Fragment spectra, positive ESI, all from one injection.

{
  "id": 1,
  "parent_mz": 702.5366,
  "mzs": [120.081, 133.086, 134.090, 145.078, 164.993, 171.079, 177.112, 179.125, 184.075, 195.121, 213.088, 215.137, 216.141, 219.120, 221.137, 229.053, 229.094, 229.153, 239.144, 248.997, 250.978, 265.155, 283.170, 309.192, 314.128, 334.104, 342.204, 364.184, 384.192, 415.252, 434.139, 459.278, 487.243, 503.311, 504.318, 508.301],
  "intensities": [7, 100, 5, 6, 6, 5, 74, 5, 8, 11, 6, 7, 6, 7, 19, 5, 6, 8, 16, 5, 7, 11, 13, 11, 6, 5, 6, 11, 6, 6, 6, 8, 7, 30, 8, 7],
  "label": ["", "C6H13O3+", "", "", "", "", "C8H17O4+", "", "C12H10NO+", "", "", "", "", "", "C10H21O5+", "", "", "", "", "", "", "", "", "C17H27NO4+•", "", "", "C21H28NO3+", "", "", "C18H39O10+", "", "C20H43O11+", "", "", "", ""]
}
Tentative composition C35H76NO12+. This scan alone may not settle the call. Confidence 0.73. It comes off at 564 s.
Candidates for C35H72O12 [M+NH4]+, with the chance of each: 0.13 CCCCCCCCCCCCCOCCOCCOCCOCCOCCOCCOCCOCCOCCOCCOCCO | 0.03 CC(C)CCCCCCCCCCOCCOCCOCCOCCOCCOCCOCCOCCOCCOCCOCCO | 0.84 something else

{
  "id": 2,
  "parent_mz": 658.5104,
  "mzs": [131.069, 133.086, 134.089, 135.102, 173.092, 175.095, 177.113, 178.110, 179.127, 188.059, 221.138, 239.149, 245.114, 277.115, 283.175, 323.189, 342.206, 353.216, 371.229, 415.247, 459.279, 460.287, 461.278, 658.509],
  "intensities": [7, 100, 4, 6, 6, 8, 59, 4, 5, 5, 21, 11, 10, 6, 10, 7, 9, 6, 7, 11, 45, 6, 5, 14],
  "label": ["C6H11O3+", "C6H13O3+", "", "C6H15O3+", "", "C8H15O4+", "", "", "C8H19O4+", "", "C10H21O5+", "C10H23O6+", "", "", "C12H27O7+", "", "", "C16H33O8+", "", "", "C20H43O11+", "", "", "C33H72NO11+ (precursor)"]
}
Tentative composition C33H72NO11+. This scan alone may not settle the call. Confidence 0.73. It comes off at 565 s.
Candidates for C33H68O11 [M+NH4]+, with the chance of each: 0.19 C13-Alcohol-10-ethoxylate, CCCCCCCCCCCCCOCCOCCOCCOCCOCCOCCOCCOCCOCCOCCO | 0.81 something else

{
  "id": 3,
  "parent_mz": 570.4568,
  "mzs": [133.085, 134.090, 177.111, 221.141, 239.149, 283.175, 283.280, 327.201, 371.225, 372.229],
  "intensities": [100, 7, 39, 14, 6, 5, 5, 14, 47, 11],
  "label": ["C6H13O3+", "", "C8H17O4+", "C13H19NO2+•", "C10H23O6+", "C12H27O7+", "", "C14H31O8+", "C16H35O9+", ""]
}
C29H64NO9+; most likely C29H60O9 as [M+NH4]+. No structure assigned. Class: Organooxygen compounds. Confidence 0.89. It comes off at 566 s.
Candidates for C29H60O9 [M+NH4]+, with the chance of each: 0.27 CCCCCCCCCCCC(C)OCCOCCOCCOCCOCCOCCOCCOCCO | 0.18 CCCCCCCCCCCCCOCCOCCOCCOCCOCCOCCOCCOCCO | 0.55 something else

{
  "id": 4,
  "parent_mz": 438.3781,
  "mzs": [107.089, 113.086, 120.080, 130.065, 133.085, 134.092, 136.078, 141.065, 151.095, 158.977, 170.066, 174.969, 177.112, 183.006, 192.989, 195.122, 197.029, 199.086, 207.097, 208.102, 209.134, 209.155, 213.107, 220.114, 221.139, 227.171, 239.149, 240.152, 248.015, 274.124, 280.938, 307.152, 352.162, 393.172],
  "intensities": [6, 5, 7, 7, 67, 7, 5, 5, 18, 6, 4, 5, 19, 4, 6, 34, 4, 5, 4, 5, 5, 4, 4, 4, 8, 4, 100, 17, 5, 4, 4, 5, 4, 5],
  "label": ["", "", "", "", "", "", "", "", "", "", "C4H12NO6+", "", "", "", "", "C8H19O5+", "", "", "", "", "", "", "", "", "", "", "C10H23O6+", "", "", "", "", "", "", ""]
}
C23H52NO6+; most likely C23H48O6 as [M+NH4]+. No structure assigned. Class: Organooxygen compounds. Confidence 0.88. It comes off at 572 s.
Candidates for C23H48O6 [M+NH4]+, with the chance of each: 0.13 2-[2-[2-[2-(2-tridecoxyethoxy)ethoxy]ethoxy]ethoxy]ethanol, CCCCCCCCCCCCCOCCOCCOCCOCCOCCO | 0.12 CCCCCCCCCCCC(C)OCCOCCOCCOCCOCCO (in silico) | 0.75 something else

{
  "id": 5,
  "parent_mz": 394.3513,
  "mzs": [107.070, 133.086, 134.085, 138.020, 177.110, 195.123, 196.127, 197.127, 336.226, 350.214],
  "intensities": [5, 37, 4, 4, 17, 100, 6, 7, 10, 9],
  "label": ["C4H11O3+", "", "", "", "", "C8H19O5+", "", "", "", ""]
}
Tentative composition C21H48NO5+. This scan alone may not settle the call. Confidence 0.73. It comes off at 575 s.
Candidates for C21H44O5 [M+NH4]+, with the chance of each: 0.26 2-[2-[2-(2-tridecoxyethoxy)ethoxy]ethoxy]ethanol, CCCCCCCCCCCCCOCCOCCOCCOCCO | 0.74 something else

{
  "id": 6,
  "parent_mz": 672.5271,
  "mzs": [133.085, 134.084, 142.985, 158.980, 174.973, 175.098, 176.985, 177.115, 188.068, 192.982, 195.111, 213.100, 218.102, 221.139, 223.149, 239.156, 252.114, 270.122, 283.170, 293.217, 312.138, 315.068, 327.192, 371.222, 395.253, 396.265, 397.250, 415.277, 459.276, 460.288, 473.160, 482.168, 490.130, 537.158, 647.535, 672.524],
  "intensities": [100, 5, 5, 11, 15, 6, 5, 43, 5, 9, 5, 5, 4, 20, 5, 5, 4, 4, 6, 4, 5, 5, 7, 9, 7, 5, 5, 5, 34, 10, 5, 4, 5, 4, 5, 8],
  "label": ["C6H13O3+", "", "", "", "", "", "", "C11H15NO+•", "", "CH5O11+", "", "", "C9H16NO5+", "", "", "", "", "", "", "", "", "", "", "", "", "", "", "", "C20H43O11+", "", "", "", "", "", "", "C34H74NO11+ (precursor)"]
}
Tentative composition C34H74NO11+. This scan alone may not settle the call. Confidence 0.73. It comes off at 587 s.

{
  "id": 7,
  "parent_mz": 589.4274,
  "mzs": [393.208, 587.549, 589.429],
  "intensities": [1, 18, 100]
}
Tentative composition C30H62NaO9+. Another ion of the same compound would help confirm this. It comes off at 587 s.

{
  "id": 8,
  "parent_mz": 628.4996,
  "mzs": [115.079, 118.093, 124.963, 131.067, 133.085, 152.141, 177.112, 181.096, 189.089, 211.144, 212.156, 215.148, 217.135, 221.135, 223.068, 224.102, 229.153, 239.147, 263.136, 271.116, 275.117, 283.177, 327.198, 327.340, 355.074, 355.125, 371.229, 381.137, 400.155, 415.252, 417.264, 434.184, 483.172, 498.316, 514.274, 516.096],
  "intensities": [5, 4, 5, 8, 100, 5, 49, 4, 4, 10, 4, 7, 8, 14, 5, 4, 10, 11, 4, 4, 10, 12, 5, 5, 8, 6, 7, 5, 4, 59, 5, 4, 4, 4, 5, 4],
  "label": ["", "", "", "", "C6H13O3+", "", "C8H17O4+", "", "", "", "", "", "", "", "", "", "", "C10H23O6+", "", "C13H19O6+", "", "C15H25NO4+•", "", "", "", "", "", "", "", "C18H39O10+", "", "", "", "", "", ""]
}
Tentative composition C32H70NO10+. This scan alone may not settle the call. Confidence 0.73. It comes off at 589 s.
Candidates for C32H66O10 [M+NH4]+, with the chance of each: 0.27 CCCCCCCCCCCCCCOCCOCCOCCOCCOCCOCCOCCOCCOCCO | 0.03 CC(C)(C)OCCCCCCCCCCCCOCCOCCOCCOCCOCCOCCOCCOCCO | 0.70 something else

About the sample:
Species: Cutibacterium acnes
Instrument: maXis
Preparation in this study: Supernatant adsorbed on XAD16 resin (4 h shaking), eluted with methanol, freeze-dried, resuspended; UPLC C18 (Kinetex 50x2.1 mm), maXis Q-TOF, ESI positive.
Setting: anaerobic culture
Material: culture supernatant XAD16 extract
Treatment: monoculture
Medium: BHI liquid medium
Method: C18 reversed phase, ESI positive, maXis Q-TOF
Strain: KPA171202
Project: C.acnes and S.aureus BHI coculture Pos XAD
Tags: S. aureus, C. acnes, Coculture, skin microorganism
